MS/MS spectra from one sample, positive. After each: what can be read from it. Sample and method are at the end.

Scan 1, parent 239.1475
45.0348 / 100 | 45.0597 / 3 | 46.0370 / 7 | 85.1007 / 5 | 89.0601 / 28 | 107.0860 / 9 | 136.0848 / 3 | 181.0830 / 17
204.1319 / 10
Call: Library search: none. Ranked ion formulas (unconfirmed): C10H23O6+ 0.48. Small ions: 107.0860 C8H11+, 89.0601 C4H9O2+, 45.0348 C2H5O+.

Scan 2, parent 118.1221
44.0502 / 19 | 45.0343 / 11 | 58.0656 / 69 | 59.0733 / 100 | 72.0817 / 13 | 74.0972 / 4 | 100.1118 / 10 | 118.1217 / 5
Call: Likely N,N-Diethylethanolamine, CCN(CC)CCO (C6H15NO, [M+H]+). Estimated probability 0.80.
Peak assignments: 44.0502 = C2H6N+; 45.0343 = C2H5O+; 58.0656 = C3H8N+; 72.0817 = C4H10N+; 100.1118 = C6H14N+; 118.1217 = C6H16NO+ (precursor)
Structure candidates for C6H15NO [M+H]+, most likely first: 0.80 N,N-Diethylethanolamine, CCN(CC)CCO; 0.20 none of these

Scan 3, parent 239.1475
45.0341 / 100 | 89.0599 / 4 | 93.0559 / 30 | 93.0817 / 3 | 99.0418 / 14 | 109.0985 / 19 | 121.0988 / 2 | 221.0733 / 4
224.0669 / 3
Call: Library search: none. Ranked ion formulas (unconfirmed): C10H23O6+ 0.44. Small ions: 45.0341 C2H5O+.

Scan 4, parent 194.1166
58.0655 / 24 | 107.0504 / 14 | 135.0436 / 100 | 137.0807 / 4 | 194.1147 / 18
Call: Tentatively (4-carboxyphenyl)methyl-trimethylazanium, C[N+](C)(C)Cc1ccc(C(=O)O)cc1 (C11H16NO2, [M]+). Estimated probability 0.58.
Peak assignments: 58.0655 = C3H8N+; 107.0504 = C7H7O+; 135.0436 = C8H7O2+
Structure candidates for C11H16NO2 [M]+, most likely first: 0.58 (4-carboxyphenyl)methyl-trimethylazanium, C[N+](C)(C)Cc1ccc(C(=O)O)cc1; 0.06 (3-carboxyphenyl)methyl-trimethylazanium, C[N+](C)(C)Cc1cccc(C(=O)O)c1; 0.36 none of these

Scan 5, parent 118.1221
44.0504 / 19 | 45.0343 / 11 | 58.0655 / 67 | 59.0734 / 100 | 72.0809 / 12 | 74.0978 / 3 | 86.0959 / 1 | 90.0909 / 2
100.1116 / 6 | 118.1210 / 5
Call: Likely N,N-Diethylethanolamine, CCN(CC)CCO (C6H15NO, [M+H]+). Likely class: Organonitrogen compounds. Estimated probability 0.80.
Peak assignments: 44.0504 = C2H6N+; 45.0343 = C2H5O+; 58.0655 = C3H8N+; 72.0809 = C4H10N+; 100.1116 = C6H14N+; 118.1210 = C6H16NO+ (precursor)
Structure candidates for C6H15NO [M+H]+, most likely first: 0.80 N,N-Diethylethanolamine, CCN(CC)CCO; 0.20 none of these

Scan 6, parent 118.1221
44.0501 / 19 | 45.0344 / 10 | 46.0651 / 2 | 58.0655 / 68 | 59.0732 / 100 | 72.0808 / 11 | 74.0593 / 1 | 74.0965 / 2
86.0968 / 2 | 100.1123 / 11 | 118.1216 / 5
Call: Likely N,N-Diethylethanolamine, CCN(CC)CCO (C6H15NO, [M+H]+). Likely class: Organonitrogen compounds. Estimated probability 0.80.
Peak assignments: 44.0501 = C2H6N+; 45.0344 = C2H5O+; 58.0655 = C3H8N+; 72.0808 = C4H10N+; 100.1123 = C6H14N+; 118.1216 = C6H16NO+ (precursor)
Structure candidates for C6H15NO [M+H]+, most likely first: 0.80 N,N-Diethylethanolamine, CCN(CC)CCO; 0.20 none of these

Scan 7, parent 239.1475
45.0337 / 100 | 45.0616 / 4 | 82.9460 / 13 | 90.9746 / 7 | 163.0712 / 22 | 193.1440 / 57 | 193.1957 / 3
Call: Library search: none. Ranked ion formulas (unconfirmed): C10H23O6+ 0.55. Top candidate: [M+H]+ of C10H22O6. Under C10H23O6+: main product ions: 193.1440 C9H21O4+, 45.0337 C2H5O+. Mass differences fit CH2O2 to 193.1440.

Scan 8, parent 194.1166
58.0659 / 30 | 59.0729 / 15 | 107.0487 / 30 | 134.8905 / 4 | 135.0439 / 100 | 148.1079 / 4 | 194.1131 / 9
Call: Tentatively (4-carboxyphenyl)methyl-trimethylazanium, C[N+](C)(C)Cc1ccc(C(=O)O)cc1 (C11H16NO2, [M]+). Estimated probability 0.57.
Peak assignments: 58.0659 = C3H8N+; 107.0487 = C7H7O+; 135.0439 = C8H7O2+
Structure candidates for C11H16NO2 [M]+, most likely first: 0.57 (4-carboxyphenyl)methyl-trimethylazanium, C[N+](C)(C)Cc1ccc(C(=O)O)cc1; 0.06 (3-carboxyphenyl)methyl-trimethylazanium, C[N+](C)(C)Cc1cccc(C(=O)O)c1; 0.37 none of these

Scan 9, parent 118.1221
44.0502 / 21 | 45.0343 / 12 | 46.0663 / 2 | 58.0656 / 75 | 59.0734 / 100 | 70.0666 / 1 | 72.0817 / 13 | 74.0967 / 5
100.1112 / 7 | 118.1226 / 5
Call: Likely N,N-Diethylethanolamine, CCN(CC)CCO (C6H15NO, [M+H]+). Estimated probability 0.80.
Peak assignments: 44.0502 = C2H6N+; 45.0343 = C2H5O+; 58.0656 = C3H8N+; 72.0817 = C4H10N+; 74.0967 = C4H12N+; 100.1112 = C6H14N+; 118.1226 = C6H16NO+ (precursor)
Structure candidates for C6H15NO [M+H]+, most likely first: 0.80 N,N-Diethylethanolamine, CCN(CC)CCO; 0.20 none of these

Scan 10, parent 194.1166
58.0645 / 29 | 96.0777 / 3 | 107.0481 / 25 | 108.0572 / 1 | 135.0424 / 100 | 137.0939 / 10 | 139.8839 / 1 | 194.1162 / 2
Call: Tentatively (4-carboxyphenyl)methyl-trimethylazanium, C[N+](C)(C)Cc1ccc(C(=O)O)cc1 (C11H16NO2, [M]+). Estimated probability 0.57.
Peak assignments: 58.0645 = C3H8N+; 107.0481 = C7H7O+; 135.0424 = C8H7O2+; 194.1162 = C11H16NO2+ (precursor)
Structure candidates for C11H16NO2 [M]+, most likely first: 0.57 (4-carboxyphenyl)methyl-trimethylazanium, C[N+](C)(C)Cc1ccc(C(=O)O)cc1; 0.06 (3-carboxyphenyl)methyl-trimethylazanium, C[N+](C)(C)Cc1cccc(C(=O)O)c1; 0.37 none of these

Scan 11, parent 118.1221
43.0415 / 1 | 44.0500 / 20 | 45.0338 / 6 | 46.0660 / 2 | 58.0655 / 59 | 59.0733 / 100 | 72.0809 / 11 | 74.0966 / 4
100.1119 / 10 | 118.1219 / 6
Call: Likely N,N-Diethylethanolamine, CCN(CC)CCO (C6H15NO, [M+H]+). Likely class: Organonitrogen compounds. Estimated probability 0.80.
Peak assignments: 44.0500 = C2H6N+; 45.0338 = C2H5O+; 58.0655 = C3H8N+; 72.0809 = C4H10N+; 74.0966 = C4H12N+; 100.1119 = C6H14N+; 118.1219 = C6H16NO+ (precursor)
Structure candidates for C6H15NO [M+H]+, most likely first: 0.80 N,N-Diethylethanolamine, CCN(CC)CCO; 0.20 none of these

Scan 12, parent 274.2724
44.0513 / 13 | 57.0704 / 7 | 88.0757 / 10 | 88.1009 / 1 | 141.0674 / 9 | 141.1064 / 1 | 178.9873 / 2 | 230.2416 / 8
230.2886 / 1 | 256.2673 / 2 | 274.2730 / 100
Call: Ion formula C16H36NO2+; adduct and structure open.

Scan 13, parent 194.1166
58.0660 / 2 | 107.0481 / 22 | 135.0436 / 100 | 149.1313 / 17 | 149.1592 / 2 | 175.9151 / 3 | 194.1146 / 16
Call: Tentatively (4-carboxyphenyl)methyl-trimethylazanium, C[N+](C)(C)Cc1ccc(C(=O)O)cc1 (C11H16NO2, [M]+). Estimated probability 0.55.
Peak assignments: 107.0481 = C7H7O+; 135.0436 = C8H7O2+
Structure candidates for C11H16NO2 [M]+, most likely first: 0.55 (4-carboxyphenyl)methyl-trimethylazanium, C[N+](C)(C)Cc1ccc(C(=O)O)cc1; 0.06 (3-carboxyphenyl)methyl-trimethylazanium, C[N+](C)(C)Cc1cccc(C(=O)O)c1; 0.39 none of these

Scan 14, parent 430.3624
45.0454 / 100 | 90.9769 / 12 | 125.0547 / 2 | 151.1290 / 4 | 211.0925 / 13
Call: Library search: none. Ranked ion formulas (unconfirmed): C23H48N3O4+ 0.09.

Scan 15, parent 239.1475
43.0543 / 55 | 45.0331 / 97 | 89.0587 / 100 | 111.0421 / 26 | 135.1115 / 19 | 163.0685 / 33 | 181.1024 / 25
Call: Tentative composition C10H23O6+. Estimated probability 0.68.
Peak assignments: 43.0543 = C3H7+; 45.0331 = C2H5O+; 89.0587 = C4H9O2+
Structure candidates for C10H22O6 [M+H]+, most likely first: 0.34 pentaethylene glycol, OCCOCCOCCOCCOCCO; 0.66 none of these

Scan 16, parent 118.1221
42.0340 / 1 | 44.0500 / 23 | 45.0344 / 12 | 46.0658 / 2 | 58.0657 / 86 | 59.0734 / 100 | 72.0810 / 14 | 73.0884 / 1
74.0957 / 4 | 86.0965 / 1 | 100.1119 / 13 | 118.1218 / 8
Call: Likely N,N-Diethylethanolamine, CCN(CC)CCO (C6H15NO, [M+H]+). Likely class: Organonitrogen compounds. Estimated probability 0.80.
Peak assignments: 44.0500 = C2H6N+; 45.0344 = C2H5O+; 58.0657 = C3H8N+; 72.0810 = C4H10N+; 74.0957 = C4H12N+; 100.1119 = C6H14N+; 118.1218 = C6H16NO+ (precursor)
Structure candidates for C6H15NO [M+H]+, most likely first: 0.80 N,N-Diethylethanolamine, CCN(CC)CCO; 0.20 none of these

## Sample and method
Organism: Homo sapiens
Instrument: 6545 Q-TOF LC/MS
Dataset: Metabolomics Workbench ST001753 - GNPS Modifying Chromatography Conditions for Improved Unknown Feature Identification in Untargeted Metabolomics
